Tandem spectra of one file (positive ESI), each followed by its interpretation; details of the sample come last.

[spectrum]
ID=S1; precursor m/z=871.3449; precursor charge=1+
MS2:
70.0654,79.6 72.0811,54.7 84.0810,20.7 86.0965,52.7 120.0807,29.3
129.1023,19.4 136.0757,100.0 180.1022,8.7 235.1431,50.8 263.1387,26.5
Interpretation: Small ions: 120.0807 C8H10N+, 86.0965 C5H12N+, 84.0810 C5H10N+, 72.0811 C4H10N+, 70.0654 C4H8N+. Commonly read as 120.0807 (phenylalanine immonium), 86.0965 (leucine or isoleucine immonium), 84.0810 (lysine or pipecolate immonium), though other structures fit. No formula scored well. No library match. RT = 3.5 min

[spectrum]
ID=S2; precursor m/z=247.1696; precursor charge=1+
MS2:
61.0111,19.7 69.0702,25.0 [C5H9+ (loss of C11H14O2)] 95.0855,15.5 [C7H11+ (loss of C9H12O2)] 97.0648,17.4 [C6H9O+ (loss of C10H14O)] 124.0869,64.6
135.1167,70.1 [C10H15+ (loss of C6H8O2)] 153.1274,76.4 [C10H17O+ (loss of C6H6O)] 171.1382,17.5 [C10H19O2+ (loss of C6H4)] 229.1427,40.7 231.1413,100.0
Interpretation: Composition C16H23O2+; not identified further. RT = 3.5 min

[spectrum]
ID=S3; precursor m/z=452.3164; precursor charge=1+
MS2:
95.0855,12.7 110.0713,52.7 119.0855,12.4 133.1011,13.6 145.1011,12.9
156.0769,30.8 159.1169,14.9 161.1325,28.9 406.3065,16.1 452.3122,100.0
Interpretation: Small ions: 161.1325 C12H17+, 159.1169 C12H15+, 145.1011 C11H13+, 119.0855 C9H11+, 95.0855 C7H11+. No formula scored well. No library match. RT = 3.5 min

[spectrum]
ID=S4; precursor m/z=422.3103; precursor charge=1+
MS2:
67.0545,54.0 [C5H7+] 81.0700,100.0 [C6H9+] 95.0856,66.3 [C7H11+] 99.0804,52.4 [C6H11O+] 125.0961,52.1 [C8H13O+]
173.1171,67.9 [C9H17O3+] 189.1121,61.1 [C9H17O4+] 195.1378,68.4 [C12H19O2+] 277.2158,98.9 [C18H29O2+ (loss of C3H15NO5)] 369.2410,52.9
Interpretation: Likely the lipid MG 18:1;O3 (C21H40O7, [M+NH4]+). RT = 3.7 min

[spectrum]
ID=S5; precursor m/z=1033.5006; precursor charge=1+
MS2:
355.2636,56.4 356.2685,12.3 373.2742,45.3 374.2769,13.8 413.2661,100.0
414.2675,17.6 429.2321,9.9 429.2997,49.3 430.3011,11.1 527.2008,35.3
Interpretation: No formula scored well. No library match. RT = 3.7 min

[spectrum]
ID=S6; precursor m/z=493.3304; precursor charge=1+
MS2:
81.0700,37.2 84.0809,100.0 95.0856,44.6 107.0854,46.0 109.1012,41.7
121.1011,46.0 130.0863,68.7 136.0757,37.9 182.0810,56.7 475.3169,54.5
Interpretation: Small ions: 109.1012 C8H13+, 107.0854 C8H11+, 95.0856 C7H11+, 84.0809 C5H10N+, 81.0700 C6H9+. Commonly read as 84.0809 (lysine or pipecolate immonium), though other structures fit. Formula candidates: C24H49N2O6S+ (87% of fragment height). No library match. RT = 3.7 min

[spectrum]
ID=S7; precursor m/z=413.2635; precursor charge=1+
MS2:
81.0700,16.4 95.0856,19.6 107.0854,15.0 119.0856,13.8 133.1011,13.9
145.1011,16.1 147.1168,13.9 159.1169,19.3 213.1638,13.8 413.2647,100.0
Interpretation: Small ions: 159.1169 C12H15+, 147.1168 C11H15+, 145.1011 C11H13+, 119.0856 C9H11+, 107.0854 C8H11+, 95.0856 C7H11+, 81.0700 C6H9+. Formula candidates: C21H37N2O6+ (95% of fragment height). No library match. RT = 3.8 min

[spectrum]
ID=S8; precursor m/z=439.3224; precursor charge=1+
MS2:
95.0854,37.3 [C7H11+] 107.0855,20.6 [C8H11+] 145.0284,40.6 [C9H5O2+] 145.1011,31.7 [C11H13+] 159.1168,25.4 [C12H15+]
173.1325,30.2 [C13H17+] 175.1480,23.5 [C13H19+] 177.0546,100.0 [C10H9O3+] 339.2320,32.1 [C23H31O2+ (loss of C6H12O)] 387.2528,79.6
Interpretation: Ion formula probably C29H43O3+. This ion alone may not settle the call. RT = 3.9 min

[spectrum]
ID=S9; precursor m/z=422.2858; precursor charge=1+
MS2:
81.0700,13.2 [C6H9+] 95.0855,12.5 [C7H11+] 107.0855,11.8 [C8H11+] 110.0601,14.2 159.1167,12.0 [C12H15+]
323.2358,13.3 [C23H31O+ (loss of CH9NO4)] 351.2321,37.8 [C24H31O2+ (loss of H9NO3)] 369.2426,100.0 [C24H33O3+ (loss of 2 H2O + NH3)] 370.2456,28.4 387.2531,54.0 [C24H35O4+ (loss of H2O + NH3)]
Interpretation: Ion C24H40NO5+, likely [M+NH4]+ of C24H36O5; structure open. RT = 3.9 min.
Possible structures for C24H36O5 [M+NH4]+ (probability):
- 12% 7beta-hydroxy-3,12-dioxo-5beta-cholan-24-oate, CC(CCC(=O)O)C1CCC2C3C(O)CC4CC(=O)CCC4(C)C3CC(=O)C12C
- 4% 3alpha-Hydroxy-1,7-dioxo-5beta-cholan-24-oic Acid, CC(CCC(=O)O)C1CCC2C3C(=O)CC4CC(O)CC(=O)C4(C)C3CCC12C
- 84% something else

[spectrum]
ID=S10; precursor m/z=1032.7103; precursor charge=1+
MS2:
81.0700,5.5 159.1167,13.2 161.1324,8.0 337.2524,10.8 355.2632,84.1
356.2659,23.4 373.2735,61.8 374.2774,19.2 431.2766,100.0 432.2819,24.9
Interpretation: Small ions: 161.1324 C12H17+, 159.1167 C12H15+, 81.0700 C6H9+. No formula scored well. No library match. RT = 3.9 min

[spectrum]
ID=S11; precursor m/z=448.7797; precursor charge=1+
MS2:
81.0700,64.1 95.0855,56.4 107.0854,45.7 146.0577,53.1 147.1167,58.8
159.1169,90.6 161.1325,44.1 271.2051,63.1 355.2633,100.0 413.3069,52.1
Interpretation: Small ions: 161.1325 C12H17+, 159.1169 C12H15+, 147.1167 C11H15+, 107.0854 C8H11+, 95.0855 C7H11+, 81.0700 C6H9+. No formula scored well. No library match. RT = 3.9 min

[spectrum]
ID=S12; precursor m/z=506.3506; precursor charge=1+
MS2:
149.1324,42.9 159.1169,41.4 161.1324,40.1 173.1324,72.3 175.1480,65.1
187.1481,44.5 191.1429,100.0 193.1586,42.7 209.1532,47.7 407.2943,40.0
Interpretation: Small ions: 173.1324 C13H17+, 161.1324 C12H17+, 159.1169 C12H15+, 149.1324 C11H17+. No formula scored well. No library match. RT = 4.0 min

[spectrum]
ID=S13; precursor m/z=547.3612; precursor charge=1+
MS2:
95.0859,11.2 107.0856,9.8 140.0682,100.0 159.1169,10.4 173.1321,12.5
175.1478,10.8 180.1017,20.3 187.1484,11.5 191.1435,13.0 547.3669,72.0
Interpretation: Ion formula probably C32H51O7+. RT = 4.0 min

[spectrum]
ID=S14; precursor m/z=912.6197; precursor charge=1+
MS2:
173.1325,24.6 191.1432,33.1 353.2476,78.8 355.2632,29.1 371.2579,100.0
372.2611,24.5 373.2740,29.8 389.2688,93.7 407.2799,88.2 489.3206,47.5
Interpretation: Small ions: 173.1325 C13H17+. No formula scored well. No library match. RT = 4.0 min

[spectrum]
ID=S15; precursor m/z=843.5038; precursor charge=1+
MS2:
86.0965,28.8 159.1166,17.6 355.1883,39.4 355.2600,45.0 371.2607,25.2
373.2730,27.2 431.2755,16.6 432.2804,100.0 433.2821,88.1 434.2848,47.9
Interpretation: Small ions: 159.1166 C12H15+, 86.0965 C5H12N+. Commonly read as 86.0965 (leucine or isoleucine immonium), though other structures fit. No formula scored well. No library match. RT = 4.0 min

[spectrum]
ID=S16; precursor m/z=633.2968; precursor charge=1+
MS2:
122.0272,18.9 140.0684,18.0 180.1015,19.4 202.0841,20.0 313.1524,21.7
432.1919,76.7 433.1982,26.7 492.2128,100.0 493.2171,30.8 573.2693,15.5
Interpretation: No formula scored well. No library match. RT = 4.1 min

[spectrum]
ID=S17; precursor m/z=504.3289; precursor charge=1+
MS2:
81.0700,73.0 [C6H9+] 95.0855,98.9 [C7H11+] 107.0856,96.3 [C8H11+] 119.0852,74.3 [C9H11+] 121.1012,96.1
133.1012,81.8 145.1011,98.7 [C11H13+] 147.1173,85.9 [C11H15+] 159.1171,100.0 [C12H15+] 173.1328,94.8 [C13H17+]
Interpretation: Ion formula probably C29H46NO6+. This ion alone may not settle the call. RT = 4.1 min

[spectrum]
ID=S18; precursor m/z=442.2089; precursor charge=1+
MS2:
81.0699,25.0 [C6H9+] 95.0855,34.8 [C7H11+] 107.0855,27.1 [C8H11+] 133.1012,24.7 159.1170,28.1 [C12H15+]
173.1323,25.4 [C13H17+] 202.0838,41.1 [C10H13NNaO2+] 313.1512,25.0 [C16H22N2NaO3+ (loss of C9H7N)] 317.1263,42.2 [C18H18N2NaO2+ (loss of C7H11NO)] 442.2102,100.0 [C25H29N3NaO3+ (precursor)]
Interpretation: Ion formula probably C25H29N3NaO3+. RT = 4.1 min

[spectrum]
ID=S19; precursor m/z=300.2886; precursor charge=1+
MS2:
57.0704,19.1 [C4H9+] 69.0702,17.6 [C5H9+] 81.0701,19.0 [C6H9+] 83.0857,14.9 [C6H11+] 95.0857,19.3 [C7H11+]
109.1011,22.1 [C8H13+ (loss of C10H25NO2)] 121.1012,18.4 123.1169,19.3 [C9H15+ (loss of C9H23NO2)] 147.1168,14.1 [C11H15+ (loss of C7H23NO2)] 300.2888,100.0 [C18H38NO2+ (precursor)]
Interpretation: Tentatively the lipid FA 18:1 (C18H34O2, [M+NH4]+). RT = 4.4 min

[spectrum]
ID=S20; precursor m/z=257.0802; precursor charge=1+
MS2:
56.9653,5.1 81.0700,7.0 83.0856,5.3 95.0856,6.3 131.0491,30.7 [C9H7O+ (loss of C6H6O3)]
153.0183,44.0 [C7H5O4+ (loss of C8H8)] 224.1247,9.6 225.1325,9.6 240.2680,11.1 257.0807,100.0 [C15H13O4+ (precursor)]
Interpretation: Tentatively Pinocembrin, O=C1CC(c2ccccc2)Oc2cc(O)cc(O)c21 or a related isomer (C15H12O4, [M+H]+). RT = 4.4 min.
Possible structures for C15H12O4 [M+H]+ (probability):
- 32% Pinocembrin, O=C1CC(c2ccccc2)Oc2cc(O)cc(O)c21
- 12% Pinocembrin chalcone, O=C(C=Cc1ccccc1)c1c(O)cc(O)cc1O
- 56% something else

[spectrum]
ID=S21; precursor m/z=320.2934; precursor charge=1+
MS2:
69.0702,6.8 [C5H9+] 80.0497,19.8 [C5H6N+] 109.1013,8.8 [C8H13+] 123.1168,9.3 [C9H15+ (loss of C12H23NO)] 151.1118,7.5 [C10H15O+ (loss of C11H23N)]
255.2107,14.7 273.2210,20.3 274.2244,7.1 301.2156,9.2 320.2945,100.0 [C21H38NO+ (precursor)]
Interpretation: Ion formula probably C21H38NO+. This scan alone may not settle the call. RT = 4.4 min.
Possible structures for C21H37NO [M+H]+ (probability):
- 18% [CH2-][NH2+]C1(C)C=CC(C(C)CCC=C(C)CCC2OC2(C)C)CC1
- 14% CNC1(C)C=CC(C(C)CCC2C3(C)CCC(O3)C2(C)C)CC1
- 11% CNC1(C)C=CC(C(C)CCC=C(C)CCC2OC2(C)C)CC1
- 57% something else

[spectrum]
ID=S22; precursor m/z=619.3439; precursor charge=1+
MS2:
148.0732,21.2 [C7H11NNaO+] 202.0837,100.0 [C10H13NNaO2+] 203.0872,18.3 230.0422,9.3 313.1513,17.4
314.1549,17.5 [C22H20NO+] 315.1670,96.4 316.1706,22.1 326.1552,6.9 [C23H20NO+] 327.1673,19.1
Interpretation: Likely Stercobilinogen, CCC1C(=O)NC(Cc2[nH]c(Cc3[nH]c(CC4NC(=O)C(C)C4CC)c(C)c3CCC(=O)O)c(CCC(=O)O)c2C)C1C (C33H48N4O6, [M+Na]+). RT = 4.5 min.
Possible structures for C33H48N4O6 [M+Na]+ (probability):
- 75% Stercobilinogen, CCC1C(=O)NC(Cc2[nH]c(Cc3[nH]c(CC4NC(=O)C(C)C4CC)c(C)c3CCC(=O)O)c(CCC(=O)O)c2C)C1C
- 25% something else

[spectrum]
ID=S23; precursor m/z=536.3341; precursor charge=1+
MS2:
81.0699,4.8 [C6H9+] 86.0964,4.9 [C5H12N+] 95.0857,6.0 [C7H11+] 104.1070,10.2 [C5H14NO+] 109.1011,4.8 [C8H13+]
121.1010,4.8 184.0733,10.1 [C5H15NO4P+] 384.3347,10.9 495.3079,100.0 [C24H48O8P+ (loss of C2H3N)] 496.3105,30.5
Interpretation: Composition C26H51NO8P+; not identified further. Likely class: Glycerophospholipids. This scan alone may not settle the call. RT = 4.6 min

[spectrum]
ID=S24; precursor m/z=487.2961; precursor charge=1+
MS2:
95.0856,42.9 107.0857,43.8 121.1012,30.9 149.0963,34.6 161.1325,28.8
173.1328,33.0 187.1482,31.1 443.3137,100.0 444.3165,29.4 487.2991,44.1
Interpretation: Small ions: 173.1328 C13H17+, 161.1325 C12H17+, 107.0857 C8H11+, 95.0856 C7H11+. Formula candidates: C29H44O4P+ (95% of fragment height). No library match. RT = 4.6 min

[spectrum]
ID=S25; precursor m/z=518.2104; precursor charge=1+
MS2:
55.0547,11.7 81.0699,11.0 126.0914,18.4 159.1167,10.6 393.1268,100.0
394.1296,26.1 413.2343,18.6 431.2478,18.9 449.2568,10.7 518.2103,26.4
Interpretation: Small ions: 159.1167 C12H15+, 81.0699 C6H9+, 55.0547 C4H7+. No formula scored well. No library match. RT = 4.6 min

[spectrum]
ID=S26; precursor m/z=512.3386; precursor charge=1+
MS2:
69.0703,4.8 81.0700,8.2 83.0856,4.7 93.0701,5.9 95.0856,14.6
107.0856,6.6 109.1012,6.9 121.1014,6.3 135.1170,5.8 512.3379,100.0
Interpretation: Small ions: 135.1170 C10H15+, 109.1012 C8H13+, 107.0856 C8H11+, 95.0856 C7H11+, 93.0701 C7H9+, 83.0856 C6H11+, 81.0700 C6H9+, 69.0703 C5H9+. Formula candidates: C31H46NO5+ (96% of fragment height). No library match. RT = 4.7 min

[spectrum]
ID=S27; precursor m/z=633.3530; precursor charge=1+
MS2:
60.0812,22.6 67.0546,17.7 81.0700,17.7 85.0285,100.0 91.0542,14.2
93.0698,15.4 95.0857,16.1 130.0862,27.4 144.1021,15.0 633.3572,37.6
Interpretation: Small ions: 95.0857 C7H11+, 93.0698 C7H9+, 91.0542 C7H7+, 85.0285 C4H5O2+, 81.0700 C6H9+, 67.0546 C5H7+, 60.0812 C3H10N+. Commonly read as 85.0285 (the acylcarnitine marker), though other structures fit. No formula scored well. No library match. RT = 4.9 min

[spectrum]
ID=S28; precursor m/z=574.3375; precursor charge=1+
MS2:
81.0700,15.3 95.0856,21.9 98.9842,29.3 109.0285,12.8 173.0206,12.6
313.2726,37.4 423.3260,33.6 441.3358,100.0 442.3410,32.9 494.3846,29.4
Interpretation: Small ions: 95.0856 C7H11+, 81.0700 C6H9+. No formula scored well. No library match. RT = 4.9 min

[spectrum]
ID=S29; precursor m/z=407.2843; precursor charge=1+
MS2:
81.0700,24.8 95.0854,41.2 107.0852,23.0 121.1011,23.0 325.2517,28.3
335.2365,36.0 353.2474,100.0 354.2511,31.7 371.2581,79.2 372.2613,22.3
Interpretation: Small ions: 107.0852 C8H11+, 95.0854 C7H11+, 81.0700 C6H9+. No formula scored well. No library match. RT = 4.9 min

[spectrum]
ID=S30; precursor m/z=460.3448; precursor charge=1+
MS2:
81.0700,55.9 [C6H9+] 95.0855,100.0 [C7H11+] 107.0855,61.3 [C8H11+] 109.1012,76.8 [C8H13+] 121.1012,82.5
149.0962,82.5 [C10H13O+] 149.1325,57.0 [C11H17+] 177.1638,80.4 [C13H21+] 187.1482,64.2 [C14H19+] 189.1638,57.8 [C14H21+]
Interpretation: Ion formula probably C28H46NO4+. This ion alone may not settle the call. RT = 5.0 min

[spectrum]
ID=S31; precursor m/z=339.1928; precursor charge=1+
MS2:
62.0605,7.0 69.0702,4.3 [C5H9+] 81.0701,6.5 [C6H9+] 95.0854,7.1 [C7H11+] 109.1012,5.6 [C8H13+]
123.0441,7.5 [C7H7O2+] 320.2291,4.7 321.1822,100.0 [C20H26NaO2+ (loss of H2O)] 322.1855,22.5 339.1925,15.2 [C20H28NaO3+ (precursor)]
Interpretation: Tentatively CC(C)(O)c1ccc2c(c1)CCC1C(C)(C(=O)O)CCCC21C (C20H28O3, [M+Na]+). RT = 5.0 min.
Possible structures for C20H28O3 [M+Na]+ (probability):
- 52% CC(C)(O)c1ccc2c(c1)CCC1C(C)(C(=O)O)CCCC21C
- 10% CC(C)c1ccc2c(c1)C(O)CC1C(C)(C(=O)O)CCCC21C
- 3% CC(C)c1ccc2c(c1)CCC1C(C)(C(=O)O)CC(O)CC21C
- 35% something else

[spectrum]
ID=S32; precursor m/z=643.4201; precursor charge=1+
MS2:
67.0545,16.5 [C5H7+] 81.0700,29.8 [C6H9+] 95.0854,31.4 [C7H11+] 109.1012,21.1 [C8H13+] 123.1164,13.6 [C9H15+]
133.1011,13.9 140.0680,17.4 279.2314,21.1 [C18H31O2+] 333.2034,100.0 334.2059,21.3
Interpretation: Ion formula probably C38H59O8+. RT = 5.2 min

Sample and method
Organism or sample type: Mus musculus
MS platform: Q Exactive
Preparation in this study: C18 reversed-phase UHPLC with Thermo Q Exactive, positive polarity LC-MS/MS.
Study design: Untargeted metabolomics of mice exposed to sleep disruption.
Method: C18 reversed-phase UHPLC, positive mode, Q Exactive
Strain: C57BL/6N
Treatment: sleep disruption (group not specified)
Title: ONR MouseStudy
MassIVE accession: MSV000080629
